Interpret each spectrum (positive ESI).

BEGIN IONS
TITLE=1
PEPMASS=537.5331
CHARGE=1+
253.2742 3
281.3205 100 C20H41+
282.2588 22
299.2996 33
309.3462 3
504.1521 3
518.7792 2
519.7995 20
END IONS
[M+H]+ of C34H68N2O2; a weak lead is N-[2-(hexadecanoylamino)ethyl]hexadecanamide, CCCCCCCCCCCCCCCC(=O)NCCNC(=O)CCCCCCCCCCCCCCC or something close to it. A better scan would help confirm this. Estimated probability 0.52. RT 3424 s.
Chance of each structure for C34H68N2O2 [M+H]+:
0.52 N-[2-(hexadecanoylamino)ethyl]hexadecanamide, CCCCCCCCCCCCCCCC(=O)NCCNC(=O)CCCCCCCCCCCCCCC
0.04 CCCCCCCCCCCCCCCCCC(=O)NCCNC(=O)CCCCCCCCCCCCC (in silico)
0.44 something else

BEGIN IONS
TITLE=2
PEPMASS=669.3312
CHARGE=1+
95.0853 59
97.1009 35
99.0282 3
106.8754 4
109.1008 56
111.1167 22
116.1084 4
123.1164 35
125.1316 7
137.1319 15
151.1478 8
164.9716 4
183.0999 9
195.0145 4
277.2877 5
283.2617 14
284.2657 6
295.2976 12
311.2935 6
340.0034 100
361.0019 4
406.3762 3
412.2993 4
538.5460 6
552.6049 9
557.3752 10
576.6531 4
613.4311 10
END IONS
Small ions: 151.1478 C11H19+, 137.1319 C10H17+, 125.1316 C9H17+, 123.1164 C9H15+, 111.1167 C8H15+, 109.1008 C8H13+, 97.1009 C7H13+, 95.0853 C7H11+. RT 3423 s.

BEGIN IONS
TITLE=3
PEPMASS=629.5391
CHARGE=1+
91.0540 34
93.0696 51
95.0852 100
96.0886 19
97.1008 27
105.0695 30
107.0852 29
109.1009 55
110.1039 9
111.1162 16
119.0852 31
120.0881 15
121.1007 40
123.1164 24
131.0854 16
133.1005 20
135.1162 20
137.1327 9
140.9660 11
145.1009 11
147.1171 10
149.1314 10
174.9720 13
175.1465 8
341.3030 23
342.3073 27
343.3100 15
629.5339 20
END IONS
Tentative composition C41H71O4+. What was isolated is the M+2 isotope of that ion. Estimated probability 0.53. RT 3405 s.

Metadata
Source: Homo sapiens
MS platform: LTQ Orbitrap Velos
Sample: time: 24 h; method: lipidomics LC-MS/MS, HSST3 column, positive mode; treatment: mock infection (control); material: primary lung fibroblasts
Data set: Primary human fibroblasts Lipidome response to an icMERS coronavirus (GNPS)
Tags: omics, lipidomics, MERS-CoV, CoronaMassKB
